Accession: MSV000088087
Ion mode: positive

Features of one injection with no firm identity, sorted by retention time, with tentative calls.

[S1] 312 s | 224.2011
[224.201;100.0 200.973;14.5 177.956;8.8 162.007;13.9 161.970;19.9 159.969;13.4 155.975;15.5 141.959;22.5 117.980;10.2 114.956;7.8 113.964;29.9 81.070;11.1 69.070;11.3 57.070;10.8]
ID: Ion formula probably C14H26NO+.

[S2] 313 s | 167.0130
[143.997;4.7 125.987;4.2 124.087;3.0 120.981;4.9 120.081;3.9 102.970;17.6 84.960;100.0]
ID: Reads as inorganic or metal-containing ion. Confidence 0.80.

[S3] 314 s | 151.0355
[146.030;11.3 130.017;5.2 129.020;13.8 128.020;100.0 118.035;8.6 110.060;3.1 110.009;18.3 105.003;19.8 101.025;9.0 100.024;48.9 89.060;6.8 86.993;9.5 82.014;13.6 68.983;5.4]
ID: Probably not a sample metabolite as such: magnesium adduct ion, MgC5H7N2O2+. Confidence 0.79.

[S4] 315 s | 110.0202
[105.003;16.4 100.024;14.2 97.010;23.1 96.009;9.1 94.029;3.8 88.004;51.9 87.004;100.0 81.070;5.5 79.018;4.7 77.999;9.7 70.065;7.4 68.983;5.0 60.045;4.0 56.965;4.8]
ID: Probably not a sample metabolite as such: magnesium adduct ion, MgC2H4N3O+. Confidence 0.91.

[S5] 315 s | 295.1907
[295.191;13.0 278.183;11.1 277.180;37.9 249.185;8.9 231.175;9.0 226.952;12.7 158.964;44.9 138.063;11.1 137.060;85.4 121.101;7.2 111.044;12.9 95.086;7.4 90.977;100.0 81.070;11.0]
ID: Composition C17H27O4+; not identified further. Some main peaks are unassigned, so the spectrum may be mixed.

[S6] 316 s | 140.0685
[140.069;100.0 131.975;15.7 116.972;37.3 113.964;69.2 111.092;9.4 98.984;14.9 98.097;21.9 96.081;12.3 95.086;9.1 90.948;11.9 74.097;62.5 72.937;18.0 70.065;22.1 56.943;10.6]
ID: By mass alone: 70.065 C4H8N+. No formula scored well. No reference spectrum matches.

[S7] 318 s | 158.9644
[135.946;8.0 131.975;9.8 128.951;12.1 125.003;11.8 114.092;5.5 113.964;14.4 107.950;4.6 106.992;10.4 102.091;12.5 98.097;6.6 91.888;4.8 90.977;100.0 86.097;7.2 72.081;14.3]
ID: Reads as inorganic or metal-containing ion. A better scan would help confirm this. Confidence 0.78.

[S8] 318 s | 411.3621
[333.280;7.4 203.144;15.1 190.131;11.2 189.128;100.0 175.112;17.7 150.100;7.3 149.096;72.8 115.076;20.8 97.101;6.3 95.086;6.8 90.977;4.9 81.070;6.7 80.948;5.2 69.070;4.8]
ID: Tentatively CC(C)=CCCC(C)CCCC(C)=CCCC1(C)CCc2cc(C)c(C)c(C)c2O1 or a related isomer (C29H46O, [M+H]+). Confidence 0.51.
Peaks: 203.144: C14H19O+; 189.128: C13H17O+; 175.112: C12H15O+; 149.096: C10H13O+; 97.101: C7H13+; 95.086: C7H11+; 81.070: C6H9+; 69.070: C5H9+
Ranked candidates: CC(C)=CCCC(C)CCCC(C)=CCCC1(C)CCc2cc(C)c(C)c(C)c2O1 as [M+H]+ 0.09; CC(C)=CCCC(C)CCCC(C)CCCC1(C)CCc2c(C)c(O)c(C)c(C)c2O1 as [M+H-H2O]+ 0.06; CC(C)=CCCC(C)CCCC(C)=CCCC1(C)CCc2c(C)cc(C)c(C)c2O1 as [M+H]+ (in silico) 0.03; other 0.82

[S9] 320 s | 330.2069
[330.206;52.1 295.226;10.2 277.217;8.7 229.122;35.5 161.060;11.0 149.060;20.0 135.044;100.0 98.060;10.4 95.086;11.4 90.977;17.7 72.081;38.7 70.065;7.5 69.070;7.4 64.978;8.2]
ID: Tentatively Piperamide-C9:1, O=C(CCCCCCC=Cc1ccc2c(c1)OCO2)N1CCCC1 (C20H27NO3, [M+H]+). Confidence 0.60.
Peaks: 330.206: precursor; 229.122: C15H17O2+; 161.060: C10H9O2+; 149.060: C9H9O2+; 135.044: C8H7O2+; 98.060: C5H8NO+; 95.086: C7H11+; 72.081: C4H10N+; 70.065: C4H8N+; 69.070: C5H9+
Ranked candidates for C20H27NO3 [M+H]+: Piperamide-C9:1, O=C(CCCCCCC=Cc1ccc2c(c1)OCO2)N1CCCC1 0.60; CC(C)CNC(=O)C=CCCCC=CCc1ccc2c(c1)OCO2 0.04; other 0.36

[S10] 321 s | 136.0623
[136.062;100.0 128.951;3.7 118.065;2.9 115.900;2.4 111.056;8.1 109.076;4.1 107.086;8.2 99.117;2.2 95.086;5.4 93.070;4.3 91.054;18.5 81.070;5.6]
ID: Ion formula probably C5H6N5+.

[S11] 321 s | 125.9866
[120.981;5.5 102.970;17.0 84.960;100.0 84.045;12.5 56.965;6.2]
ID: Probably not a sample metabolite as such: calcium adduct ion, CaC3H4NO2+. Confidence 0.65.

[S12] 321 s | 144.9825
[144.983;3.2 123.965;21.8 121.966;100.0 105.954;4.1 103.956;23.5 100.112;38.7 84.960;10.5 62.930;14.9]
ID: Reads as inorganic or metal-containing ion. Confidence 0.80.

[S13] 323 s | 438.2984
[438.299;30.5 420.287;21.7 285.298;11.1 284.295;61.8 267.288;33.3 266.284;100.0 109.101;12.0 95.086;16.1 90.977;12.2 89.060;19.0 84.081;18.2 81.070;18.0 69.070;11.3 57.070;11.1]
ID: Likely formula C21H44NO6P ([M+H]+, ion C21H45NO6P+). Confidence 0.92.
Peaks: 438.299: precursor; 420.287: C21H43NO5P+ (H2O lost); 284.295: C18H38NO+; 266.284: C18H36N+; 109.101: C8H13+; 95.086: C7H11+; 84.081: C5H10N+; 81.070: C6H9+; 69.070: C5H9+; 57.070: C4H9+
Ranked candidates for C21H44NO6P [M+H]+: CCCCCCCCCCCCCC=CCC(N)COP(=O)(O)OCC(O)CO (in silico) 0.09; CCCCCCCCCCCCCCC=CNCCOP(=O)(O)OCC(O)CO (in silico) 0.03; other 0.88

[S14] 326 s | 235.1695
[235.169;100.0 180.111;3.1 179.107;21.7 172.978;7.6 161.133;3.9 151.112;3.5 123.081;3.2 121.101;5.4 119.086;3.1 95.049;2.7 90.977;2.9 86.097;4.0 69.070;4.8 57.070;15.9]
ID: Precursor loses C4H8 to 179.107. By mass alone: 161.133 C12H17+, 151.112 C10H15O+, 123.081 C8H11O+, 121.101 C9H13+, 119.086 C9H11+, 95.049 C6H7O+, 86.097 C5H12N+, 69.070 C5H9+, 57.070 C4H9+. No formula scored well. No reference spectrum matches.

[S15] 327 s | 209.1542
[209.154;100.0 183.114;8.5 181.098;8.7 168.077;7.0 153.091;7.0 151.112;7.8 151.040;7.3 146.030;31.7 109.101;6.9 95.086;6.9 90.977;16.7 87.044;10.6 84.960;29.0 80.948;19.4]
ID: Precursor loses C4H8 to 153.091. By mass alone: 153.091 C9H13O2+, 151.112 C10H15O+, 109.101 C8H13+, 95.086 C7H11+, 87.044 C4H7O2+. No formula scored well. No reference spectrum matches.

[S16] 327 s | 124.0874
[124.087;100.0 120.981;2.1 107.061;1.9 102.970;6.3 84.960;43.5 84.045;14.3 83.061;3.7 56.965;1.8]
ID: Ion formula probably C6H10N3+. This spectrum alone may not be enough to confirm it.

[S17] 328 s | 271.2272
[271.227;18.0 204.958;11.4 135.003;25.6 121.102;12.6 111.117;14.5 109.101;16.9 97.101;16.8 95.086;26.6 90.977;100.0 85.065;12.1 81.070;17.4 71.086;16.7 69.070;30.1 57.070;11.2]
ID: Composition C16H31O3+; not identified further. A better scan would help confirm this. Confidence 0.95.
Peaks: 271.227: precursor; 121.102: C9H13+; 111.117: C8H15+; 109.101: C8H13+; 97.101: C7H13+; 95.086: C7H11+; 85.065: C5H9O+; 81.070: C6H9+; 71.086: C5H11+; 69.070: C5H9+; 57.070: C4H9+
Ranked candidates for C16H30O3 [M+H]+: 9-Oxohexadecanoic acid, CCCCCCCC(=O)CCCCCCCC(=O)O 0.20; 10-keto palmitic acid, CCCCCCC(=O)CCCCCCCCC(=O)O 0.04; other 0.76

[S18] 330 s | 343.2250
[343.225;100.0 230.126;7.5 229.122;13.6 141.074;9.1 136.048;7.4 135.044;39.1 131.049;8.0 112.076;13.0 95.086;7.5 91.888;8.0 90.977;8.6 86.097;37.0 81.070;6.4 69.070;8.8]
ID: By mass alone: 112.076 C6H10NO+, 95.086 C7H11+, 86.097 C5H12N+, 81.070 C6H9+, 69.070 C5H9+. No formula scored well. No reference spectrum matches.

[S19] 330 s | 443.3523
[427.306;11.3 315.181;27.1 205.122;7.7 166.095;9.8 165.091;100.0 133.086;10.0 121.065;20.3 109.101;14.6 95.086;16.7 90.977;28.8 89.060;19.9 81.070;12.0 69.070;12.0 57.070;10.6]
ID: Likely formula C29H46O3 ([M+H]+, ion C29H47O3+). Confidence 0.79.
Peaks: 205.122: C13H17O2+; 165.091: C10H13O2+; 121.065: C8H9O+; 109.101: C8H13+; 95.086: C7H11+; 81.070: C6H9+; 69.070: C5H9+; 57.070: C4H9+
Ranked candidates for C29H46O3 [M+H]+: CC(C)=CCCC(C)=CCCC(C)=CCCC(C)(O)CCc1c(C)c(O)c(C)c(C)c1O 0.17; CC(C)=CCCC(C)=CCCC(C)=CCCC(C)(O)CCc1c(C)c(C)c(O)c(O)c1C 0.05; other 0.78

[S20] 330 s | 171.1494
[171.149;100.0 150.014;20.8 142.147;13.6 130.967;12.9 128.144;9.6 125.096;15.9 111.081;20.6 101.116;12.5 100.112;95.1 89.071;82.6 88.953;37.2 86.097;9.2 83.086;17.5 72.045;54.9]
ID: Likely formula C9H18N2O ([M+H]+, ion C9H19N2O+). Confidence 0.82.
Peaks: 171.149: precursor; 128.144: C8H18N+ (HNCO lost); 125.096: C8H13O+ (CH6N2 lost); 111.081: C7H11O+ (C2H8N2 lost); 100.112: C6H14N+ (C3H5NO lost); 89.071: C3H9N2O+ (C6H10 lost); 86.097: C5H12N+ (C4H7NO lost); 83.086: C6H11+ (C3H8N2O lost); 72.045: C3H6NO+ (C6H13N lost)

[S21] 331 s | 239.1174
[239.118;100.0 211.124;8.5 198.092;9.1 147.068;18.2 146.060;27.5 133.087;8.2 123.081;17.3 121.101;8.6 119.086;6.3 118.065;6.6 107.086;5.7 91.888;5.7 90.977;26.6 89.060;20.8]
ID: Ion formula probably C15H15N2O+. A better scan would help confirm this. Confidence 0.69.
Peaks: 239.118: precursor; 211.124: C14H15N2+ (CO lost); 198.092: C13H12NO+ (C2H3N lost); 147.068: C9H9NO+•; 146.060: C9H8NO+ (C6H7N lost); 123.081: C8H11O+; 119.086: C9H11+; 118.065: C8H8N+; 107.086: C8H11+

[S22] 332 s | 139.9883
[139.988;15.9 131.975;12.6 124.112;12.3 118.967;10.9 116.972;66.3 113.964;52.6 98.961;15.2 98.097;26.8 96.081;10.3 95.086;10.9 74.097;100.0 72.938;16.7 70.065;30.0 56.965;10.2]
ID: Reads as inorganic or metal-containing ion. A better scan would help confirm this. Confidence 0.78.

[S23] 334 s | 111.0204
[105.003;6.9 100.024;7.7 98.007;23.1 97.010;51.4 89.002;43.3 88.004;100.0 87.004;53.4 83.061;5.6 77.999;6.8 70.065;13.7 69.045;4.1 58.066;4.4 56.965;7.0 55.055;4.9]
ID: No formula scored well. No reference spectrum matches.

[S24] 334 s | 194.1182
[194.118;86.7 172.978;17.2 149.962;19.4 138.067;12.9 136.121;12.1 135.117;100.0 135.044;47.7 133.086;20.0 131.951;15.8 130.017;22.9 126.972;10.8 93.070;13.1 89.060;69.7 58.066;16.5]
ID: Ion formula probably C11H16NO2+. A better scan would help confirm this. Confidence 0.78.
Peaks: 194.118: precursor; 135.117: C10H15+ (CHNO2 lost); 135.044: C8H7O2+ (C3H9N lost); 93.070: C7H9+; 58.066: C3H8N+
Ranked candidates: (3-carboxyphenyl)methyl-trimethylazanium, C[N+](C)(C)Cc1cccc(C(=O)O)c1 as [M]+ 0.24; (4-carboxyphenyl)methyl-trimethylazanium, C[N+](C)(C)Cc1ccc(C(=O)O)cc1 as [M]+ 0.13; 1,3-Benzodioxolylbutanamine, CCC(N)Cc1ccc2c(c1)OCO2 as [M+H]+ 0.05; other 0.58

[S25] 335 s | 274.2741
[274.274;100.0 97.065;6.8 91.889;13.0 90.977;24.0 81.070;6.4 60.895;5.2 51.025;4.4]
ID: Composition C16H36NO2+; not identified further. A better scan would help confirm this.

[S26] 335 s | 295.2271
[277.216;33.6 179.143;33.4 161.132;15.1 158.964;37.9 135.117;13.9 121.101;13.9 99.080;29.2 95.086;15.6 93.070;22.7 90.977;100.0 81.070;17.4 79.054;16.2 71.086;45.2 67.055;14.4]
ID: Likely formula C18H30O3 ([M+H]+, ion C18H31O3+). Confidence 0.82.
Peaks: 277.216: C18H29O2+ (H2O lost); 179.143: C12H19O+; 161.132: C12H17+; 135.117: C10H15+; 121.101: C9H13+; 99.080: C6H11O+; 95.086: C7H11+; 93.070: C7H9+; 81.070: C6H9+; 79.054: C6H7+; 71.086: C5H11+; 67.055: C5H7+

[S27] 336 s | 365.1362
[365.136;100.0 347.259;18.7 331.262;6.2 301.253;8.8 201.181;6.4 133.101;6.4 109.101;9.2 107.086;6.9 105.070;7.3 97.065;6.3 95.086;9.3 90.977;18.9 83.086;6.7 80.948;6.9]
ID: Composition C20H22NaO5+; not identified further. This ion alone may not settle the call.

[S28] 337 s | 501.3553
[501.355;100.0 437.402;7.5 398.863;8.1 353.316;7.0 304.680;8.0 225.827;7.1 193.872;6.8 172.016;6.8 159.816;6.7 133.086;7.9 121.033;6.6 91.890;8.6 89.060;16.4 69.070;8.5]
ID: Composition C29H50NaO5+; not identified further. This ion alone may not settle the call.

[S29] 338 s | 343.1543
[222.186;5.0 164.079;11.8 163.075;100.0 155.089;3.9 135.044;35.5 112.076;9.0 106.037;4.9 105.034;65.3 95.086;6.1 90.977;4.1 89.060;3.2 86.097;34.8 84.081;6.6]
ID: By mass alone: 112.076 C6H10NO+, 95.086 C7H11+, 86.097 C5H12N+, 84.081 C5H10N+. No formula scored well. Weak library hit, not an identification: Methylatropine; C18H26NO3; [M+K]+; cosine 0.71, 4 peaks.
